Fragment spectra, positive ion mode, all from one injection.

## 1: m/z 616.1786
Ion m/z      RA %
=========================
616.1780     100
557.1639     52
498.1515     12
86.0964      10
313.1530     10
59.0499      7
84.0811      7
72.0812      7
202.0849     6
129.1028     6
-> Fragments with one fitting formula: 129.1028 C6H13N2O+, 86.0964 C5H12N+, 84.0811 C5H10N+, 72.0812 C4H10N+, 59.0499 C3H7O+. Eluted at 5.3 min.

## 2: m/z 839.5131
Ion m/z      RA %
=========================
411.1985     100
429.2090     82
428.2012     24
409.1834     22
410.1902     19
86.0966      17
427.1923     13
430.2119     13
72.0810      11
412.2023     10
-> Fragments with one fitting formula: 86.0966 C5H12N+, 72.0810 C4H10N+. Eluted at 5.7 min.

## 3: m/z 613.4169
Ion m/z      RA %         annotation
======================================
59.0497      100          C3H7O+
131.0704     79           C6H11O3+
103.0755     11           C5H11O2+
117.0913     10           C6H13O2+
86.0967      4
-> Ion formula probably C30H61O12+. This ion alone may not settle the call. Eluted at 5.3 min.

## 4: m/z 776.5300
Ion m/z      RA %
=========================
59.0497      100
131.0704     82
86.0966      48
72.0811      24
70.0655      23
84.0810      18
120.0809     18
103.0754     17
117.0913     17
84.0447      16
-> Fragments with one fitting formula: 131.0704 C6H11O3+, 120.0809 C8H10N+, 117.0913 C6H13O2+, 86.0966 C5H12N+, 84.0810 C5H10N+, 84.0447 C4H6NO+, 72.0811 C4H10N+, 70.0655 C4H8N+, 59.0497 C3H7O+. Eluted at 5.6 min.

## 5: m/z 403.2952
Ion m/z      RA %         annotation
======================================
403.2958     100          C24H39N2O3+ (precursor)
114.0915     56           C6H12NO+
175.0757     29           C11H11O2+
131.1180     29           C6H15N2O+
81.0701      28           C6H9+
273.1848     26           C18H25O2+
344.2587     25           C22H34NO2+ (C2H5NO lost)
67.0545      20           C5H7+
147.0803     19           C10H11O+
245.1893     16           C17H25O+
-> Ion formula probably C24H39N2O3+. Eluted at 5.3 min.

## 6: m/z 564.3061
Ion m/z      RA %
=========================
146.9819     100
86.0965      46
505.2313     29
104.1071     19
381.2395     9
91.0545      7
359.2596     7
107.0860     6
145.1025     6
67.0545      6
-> Candidate ion formulas, none certain: C28H48NNaO7P+ (score 0.74, explains 96%). Top candidate: [M+Na]+ of C28H48NO7P. Assuming C28H48NNaO7P+: main product ions: 505.2313 C25H39NaO7P+, 359.2596 C23H35O3+, 146.9819 C2H5NaO4P+, 107.0860 C8H11+, 104.1071 C5H14NO+, 91.0545 C7H7+, 86.0965 C5H12N+, 67.0545 C5H7+. Precursor loses C3H9N to 505.2313. Eluted at 5.6 min.

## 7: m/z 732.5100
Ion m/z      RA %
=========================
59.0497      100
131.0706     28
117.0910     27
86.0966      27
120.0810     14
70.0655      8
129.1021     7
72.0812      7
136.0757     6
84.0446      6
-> Fragments with one fitting formula: 131.0706 C6H11O3+, 120.0810 C8H10N+, 86.0966 C5H12N+, 84.0446 C4H6NO+, 72.0812 C4H10N+, 70.0655 C4H8N+, 59.0497 C3H7O+. Eluted at 5.6 min.

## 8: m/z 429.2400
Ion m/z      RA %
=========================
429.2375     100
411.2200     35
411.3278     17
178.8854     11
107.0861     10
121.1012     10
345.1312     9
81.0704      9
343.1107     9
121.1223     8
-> Fragments with one fitting formula: 121.1012 C9H13+, 107.0861 C8H11+, 81.0704 C6H9+. Eluted at 5.3 min.

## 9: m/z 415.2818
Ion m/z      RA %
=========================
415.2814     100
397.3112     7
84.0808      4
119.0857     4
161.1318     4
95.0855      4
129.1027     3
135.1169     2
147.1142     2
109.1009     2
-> Fragments with one fitting formula: 161.1318 C12H17+, 135.1169 C10H15+, 129.1027 C6H13N2O+, 119.0857 C9H11+, 109.1009 C8H13+, 95.0855 C7H11+, 84.0808 C5H10N+. Eluted at 5.3 min.

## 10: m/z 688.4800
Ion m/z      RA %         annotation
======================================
131.0704     100          C6H11O3+
59.0496      99           C3H7O+
117.0912     19           C6H13O2+
86.0966      13
103.0756     11           C5H11O2+
72.0810      8
175.1326     8            C9H19O3+
70.0655      4
189.1131     4            C9H17O4+
-> Ion formula probably C33H70NO13+. This scan alone may not settle the call. Eluted at 5.5 min.

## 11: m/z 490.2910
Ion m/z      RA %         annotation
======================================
146.9819     100          C2H5NaO4P+
285.2421     46           C17H33O3+
431.2173     42           C19H37NaO7P+ (C3H9N lost)
86.0966      31           C5H12N+
104.1071     14           C5H14NO+
490.2914     11           C22H46NNaO7P+ (precursor)
95.0857      10           C7H11+
71.0858      9            C5H11+
57.0703      9            C4H9+
229.2174     4            C14H29O2+
-> A weak lead: LPC 14:0, C22H46NO7P, [M+Na]+. Eluted at 5.4 min.

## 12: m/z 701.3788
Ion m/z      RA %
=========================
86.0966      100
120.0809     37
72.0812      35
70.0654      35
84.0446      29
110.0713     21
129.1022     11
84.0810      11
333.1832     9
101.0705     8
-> Fragments with one fitting formula: 120.0809 C8H10N+, 110.0713 C5H8N3+, 101.0705 C4H9N2O+, 86.0966 C5H12N+, 84.0810 C5H10N+, 84.0446 C4H6NO+, 72.0812 C4H10N+, 70.0654 C4H8N+. Eluted at 5.5 min.

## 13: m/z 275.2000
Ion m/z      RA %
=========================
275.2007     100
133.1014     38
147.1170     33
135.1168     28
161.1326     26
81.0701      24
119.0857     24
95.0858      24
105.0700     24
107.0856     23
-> Fragments with one fitting formula: 161.1326 C12H17+, 147.1170 C11H15+, 135.1168 C10H15+, 133.1014 C10H13+, 119.0857 C9H11+, 107.0856 C8H11+, 105.0700 C8H9+, 95.0858 C7H11+, 81.0701 C6H9+. Eluted at 5.6 min.

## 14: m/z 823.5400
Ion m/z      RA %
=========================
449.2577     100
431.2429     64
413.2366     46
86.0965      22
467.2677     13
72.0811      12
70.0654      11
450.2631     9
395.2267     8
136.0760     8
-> Fragments with one fitting formula: 136.0760 C8H10NO+, 86.0965 C5H12N+, 72.0811 C4H10N+, 70.0654 C4H8N+. Eluted at 5.7 min.

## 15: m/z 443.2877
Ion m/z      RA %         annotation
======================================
443.2889     100          C26H39N2O4+ (precursor)
85.0286      47           C4H5O2+
60.0813      8            C3H10N+
69.0702      4            C5H9+
153.1000     3
235.1057     3
83.0857      3            C6H11+
86.0318      3
97.1013      2            C7H13+
81.0701      2            C6H9+
-> Ion formula probably C26H39N2O4+. This scan alone may not settle the call. Eluted at 5.2 min.

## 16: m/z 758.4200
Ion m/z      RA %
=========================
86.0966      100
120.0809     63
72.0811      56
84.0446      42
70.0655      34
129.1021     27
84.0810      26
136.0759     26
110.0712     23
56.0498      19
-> Fragments with one fitting formula: 136.0759 C8H10NO+, 120.0809 C8H10N+, 110.0712 C5H8N3+, 86.0966 C5H12N+, 84.0810 C5H10N+, 84.0446 C4H6NO+, 72.0811 C4H10N+, 70.0655 C4H8N+, 56.0498 C3H6N+. Eluted at 5.3 min.

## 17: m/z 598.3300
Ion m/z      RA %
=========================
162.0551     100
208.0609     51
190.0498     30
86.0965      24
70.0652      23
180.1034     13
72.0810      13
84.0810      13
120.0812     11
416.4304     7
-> Fragments with one fitting formula: 120.0812 C8H10N+, 86.0965 C5H12N+, 84.0810 C5H10N+, 72.0810 C4H10N+, 70.0652 C4H8N+. Eluted at 5.3 min.

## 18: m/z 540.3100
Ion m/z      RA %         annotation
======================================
146.9818     100          C2H5NaO4P+
86.0968      47           C5H12N+
481.2339     37           C23H39NaO7P+ (C3H9N lost)
104.1070     24           C5H14NO+
81.0700      13           C6H9+
335.2572     12
95.0858      10           C7H11+
357.2406     7
67.0546      7            C5H7+
395.1254     6
-> A weak lead: LPC 18:3, C26H48NO7P, [M+Na]+. Eluted at 5.6 min.

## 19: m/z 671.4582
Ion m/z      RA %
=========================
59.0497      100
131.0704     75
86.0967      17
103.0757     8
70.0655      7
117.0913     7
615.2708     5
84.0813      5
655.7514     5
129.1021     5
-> Candidate ion formulas, none certain: C34H63N4O9+ (score 0.11, explains 78%). Fragments with one fitting formula: 117.0913 C6H13O2+, 103.0757 C5H11O2+, 86.0967 C5H12N+, 70.0655 C4H8N+, 59.0497 C3H7O+. Eluted at 5.5 min.

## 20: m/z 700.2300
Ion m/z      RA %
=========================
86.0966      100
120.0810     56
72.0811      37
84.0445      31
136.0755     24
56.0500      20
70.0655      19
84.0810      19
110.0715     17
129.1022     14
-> Fragments with one fitting formula: 120.0810 C8H10N+, 86.0966 C5H12N+, 84.0810 C5H10N+, 84.0445 C4H6NO+, 72.0811 C4H10N+, 70.0655 C4H8N+, 56.0500 C3H6N+. Eluted at 5.3 min.

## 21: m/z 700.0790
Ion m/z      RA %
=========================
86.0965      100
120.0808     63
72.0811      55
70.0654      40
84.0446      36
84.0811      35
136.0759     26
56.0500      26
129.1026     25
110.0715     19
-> Fragments with one fitting formula: 136.0759 C8H10NO+, 129.1026 C6H13N2O+, 120.0808 C8H10N+, 86.0965 C5H12N+, 84.0811 C5H10N+, 84.0446 C4H6NO+, 72.0811 C4H10N+, 70.0654 C4H8N+, 56.0500 C3H6N+. Eluted at 5.4 min.

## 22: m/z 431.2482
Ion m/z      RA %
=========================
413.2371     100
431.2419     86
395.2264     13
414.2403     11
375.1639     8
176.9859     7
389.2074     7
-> Precursor loses H2O to 413.2371, 2 H2O to 395.2264. Eluted at 5.7 min.

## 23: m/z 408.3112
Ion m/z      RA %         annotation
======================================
355.2637     100          C24H35O2+ (2 H2O + NH3 lost)
337.2527     48           C24H33O+ (H9NO3 lost)
373.2742     28           C24H37O3+ (H2O + NH3 lost)
243.2110     13           C18H27+
356.2674     13
319.2421     11           C24H31+ (H11NO4 lost)
213.1642     8            C16H21+
159.1171     7            C12H15+
147.1171     6            C11H15+
227.1794     5
-> Tentatively 7alpha-hydroxy-3-oxo-5beta-cholan-24-oate, CC(CCC(=O)O)C1CCC2C3C(O)CC4CC(=O)CCC4(C)C3CCC12C or a related isomer (C24H38O4, [M+NH4]+). Likely class: Steroids and steroid derivatives. Eluted at 5.7 min.
Candidates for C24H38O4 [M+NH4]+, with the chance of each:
  Apocholic acid, CC(CCC(=O)O)C1CCC2=C3CCC4CC(O)CCC4(C)C3CC(O)C21C 0.30
  7alpha-hydroxy-3-oxo-5beta-cholan-24-oate, CC(CCC(=O)O)C1CCC2C3C(O)CC4CC(=O)CCC4(C)C3CCC12C 0.12
  something else 0.58

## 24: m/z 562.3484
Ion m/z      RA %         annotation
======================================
104.1069     100          C5H14NO+
503.2742     35           C23H45NaO8P+ (C3H9N lost)
86.0963      15           C5H12N+
146.9821     13           C2H5NaO4P+
271.0614     8
370.0496     8
377.3112     7
69.0436      7
90.8783      6
53.0095      5
-> A weak lead: LPC 18:0;O, C26H54NO8P, [M+Na]+. Eluted at 5.4 min.

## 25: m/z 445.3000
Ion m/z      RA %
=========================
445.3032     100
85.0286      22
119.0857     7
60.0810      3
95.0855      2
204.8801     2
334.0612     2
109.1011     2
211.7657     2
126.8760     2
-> Fragments with one fitting formula: 119.0857 C9H11+, 109.1011 C8H13+, 95.0855 C7H11+, 85.0286 C4H5O2+, 60.0810 C3H10N+. Eluted at 5.5 min.

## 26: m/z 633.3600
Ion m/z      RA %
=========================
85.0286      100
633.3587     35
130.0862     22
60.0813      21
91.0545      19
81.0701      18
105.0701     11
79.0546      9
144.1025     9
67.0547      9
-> Candidate ion formulas, none certain: C30H53N2O12+ (score 0.11, explains 93%). Fragments with one fitting formula: 144.1025 C7H14NO2+, 105.0701 C8H9+, 91.0545 C7H7+, 85.0286 C4H5O2+, 81.0701 C6H9+, 79.0546 C6H7+, 67.0547 C5H7+, 60.0813 C3H10N+. Eluted at 5.5 min.

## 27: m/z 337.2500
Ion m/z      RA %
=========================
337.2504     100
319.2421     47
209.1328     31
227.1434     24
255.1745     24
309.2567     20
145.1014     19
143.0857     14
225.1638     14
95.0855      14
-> Precursor loses CO to 309.2567. Fragments with one fitting formula: 145.1014 C11H13+, 143.0857 C11H11+, 95.0855 C7H11+. Eluted at 5.3 min.

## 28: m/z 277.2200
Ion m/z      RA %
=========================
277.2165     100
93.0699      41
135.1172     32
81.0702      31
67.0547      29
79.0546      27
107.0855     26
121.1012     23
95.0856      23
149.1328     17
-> Candidate ion formulas, none certain: C15H33O2S+ (score 0.13, explains 90%). Fragments with one fitting formula: 67.0547 C5H7+. Eluted at 5.5 min.

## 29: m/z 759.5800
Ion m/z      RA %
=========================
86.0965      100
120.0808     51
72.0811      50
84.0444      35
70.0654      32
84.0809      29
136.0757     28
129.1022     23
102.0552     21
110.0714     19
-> Fragments with one fitting formula: 120.0808 C8H10N+, 102.0552 C4H8NO2+, 86.0965 C5H12N+, 84.0809 C5H10N+, 84.0444 C4H6NO+, 72.0811 C4H10N+, 70.0654 C4H8N+. Eluted at 5.5 min.

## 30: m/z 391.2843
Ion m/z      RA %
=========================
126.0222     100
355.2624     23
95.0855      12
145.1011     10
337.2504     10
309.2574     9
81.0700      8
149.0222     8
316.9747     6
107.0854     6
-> Ion formula C24H39O4+; adduct and structure open. Much of the strong signal is not assigned to this ion. Eluted at 5.6 min.

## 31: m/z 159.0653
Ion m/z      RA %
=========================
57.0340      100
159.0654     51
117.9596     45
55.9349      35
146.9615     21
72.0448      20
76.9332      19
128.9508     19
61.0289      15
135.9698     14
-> C7H11O4+; most likely C7H10O4 as [M+H]+. No structure assigned. Eluted at 5.6 min.

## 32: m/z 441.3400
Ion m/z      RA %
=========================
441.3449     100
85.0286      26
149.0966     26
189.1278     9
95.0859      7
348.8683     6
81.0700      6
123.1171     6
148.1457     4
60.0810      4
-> A weak lead: CAR 18:2;O, C25H45NO5, [M+H]+. The selected precursor is its M+1 isotope peak. Eluted at 5.4 min.

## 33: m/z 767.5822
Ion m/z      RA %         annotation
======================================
357.2793     100          C24H37O2+
339.2683     13           C24H35O+
215.1797     11           C16H23+
358.2826     11
135.1169     11           C10H15+
161.1325     10           C12H17+
81.0701      9            C6H9+
221.1538     9            C14H21O2+
95.0855      8            C7H11+
321.2579     8            C24H33+
-> Tentatively CC(CCC(=O)OC1CCC2(C)C(CCC3C2CC(O)C2(C)C(C(C)CCC(=O)O)CCC32)C1)C1CCC2C3CCC4CC(O)CCC4(C)C3CC(O)C12C or a related isomer (C48H78O7, [M+H]+). Eluted at 5.7 min.

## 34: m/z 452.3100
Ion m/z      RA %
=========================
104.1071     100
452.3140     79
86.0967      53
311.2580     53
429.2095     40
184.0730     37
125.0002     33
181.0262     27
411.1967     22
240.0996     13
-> Fragments with one fitting formula: 104.1071 C5H14NO+, 86.0967 C5H12N+. Eluted at 5.7 min.

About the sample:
Organism or sample type: Mus musculus
Acquired on: Q Exactive
Study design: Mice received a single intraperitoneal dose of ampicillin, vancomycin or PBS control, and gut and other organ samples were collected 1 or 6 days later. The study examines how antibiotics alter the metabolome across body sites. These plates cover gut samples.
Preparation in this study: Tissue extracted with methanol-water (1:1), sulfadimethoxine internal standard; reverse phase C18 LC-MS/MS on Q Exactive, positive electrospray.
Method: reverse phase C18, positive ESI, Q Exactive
Material: caecum
Extract: methanol-water (1:1)
Study: ABX 3D Mouse Plates 1-16
MassIVE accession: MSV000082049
